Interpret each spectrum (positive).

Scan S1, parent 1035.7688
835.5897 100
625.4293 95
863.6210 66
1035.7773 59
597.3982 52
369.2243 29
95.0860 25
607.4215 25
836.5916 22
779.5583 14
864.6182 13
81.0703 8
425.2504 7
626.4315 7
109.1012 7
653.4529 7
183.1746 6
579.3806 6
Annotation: Fragments with one fitting formula: 109.1012 C8H13+, 95.0860 C7H11+, 81.0703 C6H9+. Formula: undetermined. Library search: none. Retention time: 10.7 min.

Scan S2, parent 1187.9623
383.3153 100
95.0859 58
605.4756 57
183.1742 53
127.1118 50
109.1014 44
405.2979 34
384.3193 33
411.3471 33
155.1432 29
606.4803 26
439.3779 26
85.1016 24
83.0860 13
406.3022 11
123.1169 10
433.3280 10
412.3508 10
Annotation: Fragments with one fitting formula: 155.1432 C10H19O+, 127.1118 C8H15O+, 123.1169 C9H15+, 109.1014 C8H13+, 95.0859 C7H11+, 85.1016 C6H13+, 83.0860 C6H11+. Formula: undetermined. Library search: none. Retention time: 10.8 min.

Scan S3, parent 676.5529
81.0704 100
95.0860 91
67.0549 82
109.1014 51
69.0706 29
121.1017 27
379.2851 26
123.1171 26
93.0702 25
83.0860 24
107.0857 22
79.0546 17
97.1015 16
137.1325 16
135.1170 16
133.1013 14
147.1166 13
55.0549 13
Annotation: Fragments with one fitting formula: 147.1166 C11H15+, 137.1325 C10H17+, 135.1170 C10H15+, 133.1013 C10H13+, 123.1171 C9H15+, 109.1014 C8H13+, 107.0857 C8H11+, 97.1015 C7H13+, 95.0860 C7H11+, 93.0702 C7H9+, 83.0860 C6H11+, 81.0704 C6H9+, 79.0546 C6H7+, 69.0706 C5H9+, 67.0549 C5H7+, 55.0549 C4H7+. Formula: undetermined. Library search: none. Retention time: 10.4 min.

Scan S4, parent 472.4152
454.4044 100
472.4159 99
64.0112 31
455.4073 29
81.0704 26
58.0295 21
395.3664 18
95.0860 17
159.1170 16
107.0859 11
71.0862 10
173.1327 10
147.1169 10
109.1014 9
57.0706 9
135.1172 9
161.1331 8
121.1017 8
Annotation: Fragments with one fitting formula: 173.1327 C13H17+, 161.1331 C12H17+, 159.1170 C12H15+, 147.1169 C11H15+, 135.1172 C10H15+, 109.1014 C8H13+, 107.0859 C8H11+, 95.0860 C7H11+, 81.0704 C6H9+, 71.0862 C5H11+, 58.0295 C2H4NO+, 57.0706 C4H9+. Formula: undetermined. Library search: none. Retention time: 10.3 min.

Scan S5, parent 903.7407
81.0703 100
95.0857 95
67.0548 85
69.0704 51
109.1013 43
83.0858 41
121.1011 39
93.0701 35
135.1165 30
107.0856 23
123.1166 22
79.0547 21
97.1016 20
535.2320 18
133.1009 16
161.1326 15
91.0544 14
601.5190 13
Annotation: Fragments with one fitting formula: 161.1326 C12H17+, 135.1165 C10H15+, 133.1009 C10H13+, 123.1166 C9H15+, 109.1013 C8H13+, 107.0856 C8H11+, 97.1016 C7H13+, 95.0857 C7H11+, 93.0701 C7H9+, 91.0544 C7H7+, 83.0858 C6H11+, 81.0703 C6H9+, 79.0547 C6H7+, 69.0704 C5H9+, 67.0548 C5H7+. Formula: undetermined. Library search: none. Retention time: 10.3 min.

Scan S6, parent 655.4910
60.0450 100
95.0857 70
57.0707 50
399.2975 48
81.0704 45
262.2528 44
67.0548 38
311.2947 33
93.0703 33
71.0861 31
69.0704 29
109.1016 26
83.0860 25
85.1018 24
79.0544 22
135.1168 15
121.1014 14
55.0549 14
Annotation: Fragments with one fitting formula: 135.1168 C10H15+, 109.1016 C8H13+, 95.0857 C7H11+, 93.0703 C7H9+, 85.1018 C6H13+, 83.0860 C6H11+, 81.0704 C6H9+, 79.0544 C6H7+, 71.0861 C5H11+, 69.0704 C5H9+, 67.0548 C5H7+, 60.0450 C2H6NO+, 57.0707 C4H9+, 55.0549 C4H7+. Formula: undetermined. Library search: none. Retention time: 10.6 min.

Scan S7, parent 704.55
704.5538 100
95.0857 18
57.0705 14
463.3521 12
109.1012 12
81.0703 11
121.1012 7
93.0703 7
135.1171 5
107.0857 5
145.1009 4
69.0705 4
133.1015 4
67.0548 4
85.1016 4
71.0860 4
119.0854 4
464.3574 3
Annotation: Fragments with one fitting formula: 145.1009 C11H13+, 135.1171 C10H15+, 133.1015 C10H13+, 119.0854 C9H11+, 109.1012 C8H13+, 107.0857 C8H11+, 95.0857 C7H11+, 93.0703 C7H9+, 85.1016 C6H13+, 81.0703 C6H9+, 71.0860 C5H11+, 69.0705 C5H9+, 67.0548 C5H7+, 57.0705 C4H9+. Formula: undetermined. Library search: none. Retention time: 10.3 min.

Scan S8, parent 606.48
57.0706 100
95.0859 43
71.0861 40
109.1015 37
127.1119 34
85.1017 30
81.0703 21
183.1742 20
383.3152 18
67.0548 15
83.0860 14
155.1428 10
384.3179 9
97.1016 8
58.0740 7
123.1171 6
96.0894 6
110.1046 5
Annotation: Best ion formula, uncertain: C35H66NaO6+. Retention time: 10.9 min.

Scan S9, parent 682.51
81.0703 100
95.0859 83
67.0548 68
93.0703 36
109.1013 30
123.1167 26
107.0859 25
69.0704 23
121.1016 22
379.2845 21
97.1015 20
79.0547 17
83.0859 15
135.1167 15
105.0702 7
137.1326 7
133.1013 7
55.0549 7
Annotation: Fragments with one fitting formula: 137.1326 C10H17+, 135.1167 C10H15+, 133.1013 C10H13+, 123.1167 C9H15+, 109.1013 C8H13+, 107.0859 C8H11+, 105.0702 C8H9+, 97.1015 C7H13+, 95.0859 C7H11+, 93.0703 C7H9+, 83.0859 C6H11+, 81.0703 C6H9+, 79.0547 C6H7+, 69.0704 C5H9+, 67.0548 C5H7+, 55.0549 C4H7+. Formula: undetermined. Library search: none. Retention time: 10.4 min.

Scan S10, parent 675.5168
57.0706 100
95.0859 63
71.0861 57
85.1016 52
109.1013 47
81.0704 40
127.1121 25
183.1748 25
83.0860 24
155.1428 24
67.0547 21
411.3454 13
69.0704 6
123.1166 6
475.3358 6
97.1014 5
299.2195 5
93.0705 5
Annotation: Fragments with one fitting formula: 127.1121 C8H15O+, 123.1166 C9H15+, 109.1013 C8H13+, 97.1014 C7H13+, 95.0859 C7H11+, 85.1016 C6H13+, 83.0860 C6H11+, 81.0704 C6H9+, 71.0861 C5H11+, 69.0704 C5H9+, 67.0547 C5H7+, 57.0706 C4H9+. Formula: undetermined. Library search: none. Retention time: 10.8 min.

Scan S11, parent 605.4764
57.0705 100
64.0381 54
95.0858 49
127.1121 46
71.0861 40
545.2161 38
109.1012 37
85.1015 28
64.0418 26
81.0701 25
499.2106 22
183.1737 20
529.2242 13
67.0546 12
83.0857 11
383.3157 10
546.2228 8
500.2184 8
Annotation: Fragments with one fitting formula: 127.1121 C8H15O+, 109.1012 C8H13+, 95.0858 C7H11+, 85.1015 C6H13+, 83.0857 C6H11+, 81.0701 C6H9+, 71.0861 C5H11+, 67.0546 C5H7+, 57.0705 C4H9+. Formula: undetermined. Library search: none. Retention time: 11.0 min.

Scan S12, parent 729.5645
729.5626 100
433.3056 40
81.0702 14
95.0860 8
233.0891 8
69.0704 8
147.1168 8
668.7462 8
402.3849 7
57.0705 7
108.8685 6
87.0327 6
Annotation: Fragments with one fitting formula: 147.1168 C11H15+, 95.0860 C7H11+, 81.0702 C6H9+, 69.0704 C5H9+, 57.0705 C4H9+. Formula: undetermined. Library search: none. Retention time: 10.4 min.

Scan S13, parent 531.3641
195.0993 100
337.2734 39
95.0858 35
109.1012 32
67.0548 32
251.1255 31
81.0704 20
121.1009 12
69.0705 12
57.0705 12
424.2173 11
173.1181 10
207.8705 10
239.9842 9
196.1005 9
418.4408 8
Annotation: Fragments with one fitting formula: 173.1181 C9H17O3+, 109.1012 C8H13+, 95.0858 C7H11+, 81.0704 C6H9+, 69.0705 C5H9+, 67.0548 C5H7+, 57.0705 C4H9+. Formula: undetermined. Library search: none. Retention time: 10.7 min.

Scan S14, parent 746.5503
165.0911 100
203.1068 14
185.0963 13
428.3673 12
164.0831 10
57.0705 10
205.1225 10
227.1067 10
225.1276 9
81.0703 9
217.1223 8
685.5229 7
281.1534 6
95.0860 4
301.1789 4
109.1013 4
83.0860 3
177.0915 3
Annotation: Fragments with one fitting formula: 81.0703 C6H9+, 57.0705 C4H9+. Formula: undetermined. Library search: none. Retention time: 10.9 min.

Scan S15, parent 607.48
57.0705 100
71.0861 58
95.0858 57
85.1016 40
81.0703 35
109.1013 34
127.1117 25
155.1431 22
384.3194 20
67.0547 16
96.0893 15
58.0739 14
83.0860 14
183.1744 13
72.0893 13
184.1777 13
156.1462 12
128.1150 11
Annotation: Fragments with one fitting formula: 155.1431 C10H19O+, 127.1117 C8H15O+, 109.1013 C8H13+, 95.0858 C7H11+, 85.1016 C6H13+, 83.0860 C6H11+, 81.0703 C6H9+, 71.0861 C5H11+, 67.0547 C5H7+, 57.0705 C4H9+. Formula: undetermined. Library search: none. Retention time: 10.8 min.

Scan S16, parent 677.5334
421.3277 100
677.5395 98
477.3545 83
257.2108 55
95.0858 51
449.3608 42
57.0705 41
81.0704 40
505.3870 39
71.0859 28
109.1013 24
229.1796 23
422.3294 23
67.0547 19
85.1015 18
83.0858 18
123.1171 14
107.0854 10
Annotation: Fragments with one fitting formula: 123.1171 C9H15+, 109.1013 C8H13+, 107.0854 C8H11+, 95.0858 C7H11+, 85.1015 C6H13+, 83.0858 C6H11+, 81.0704 C6H9+, 71.0859 C5H11+, 67.0547 C5H7+, 57.0705 C4H9+. Formula: undetermined. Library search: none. Retention time: 10.3 min.

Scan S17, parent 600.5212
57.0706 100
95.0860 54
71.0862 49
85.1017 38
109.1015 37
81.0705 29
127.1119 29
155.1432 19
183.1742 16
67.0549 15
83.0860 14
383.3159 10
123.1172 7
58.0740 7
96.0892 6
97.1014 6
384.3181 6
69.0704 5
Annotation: Fragments with one fitting formula: 155.1432 C10H19O+, 127.1119 C8H15O+, 123.1172 C9H15+, 109.1015 C8H13+, 97.1014 C7H13+, 95.0860 C7H11+, 85.1017 C6H13+, 83.0860 C6H11+, 81.0705 C6H9+, 71.0862 C5H11+, 69.0704 C5H9+, 67.0549 C5H7+, 57.0706 C4H9+. Formula: undetermined. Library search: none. Retention time: 10.8 min.

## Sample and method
Organism or sample type: Euphorbiaceae
Instrument: Q-Exactive Plus
Preparation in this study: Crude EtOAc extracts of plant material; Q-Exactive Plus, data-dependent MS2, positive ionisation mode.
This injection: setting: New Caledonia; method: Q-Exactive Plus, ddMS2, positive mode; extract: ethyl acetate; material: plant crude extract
Data set: New Caledonian Euphorbiaceae part1
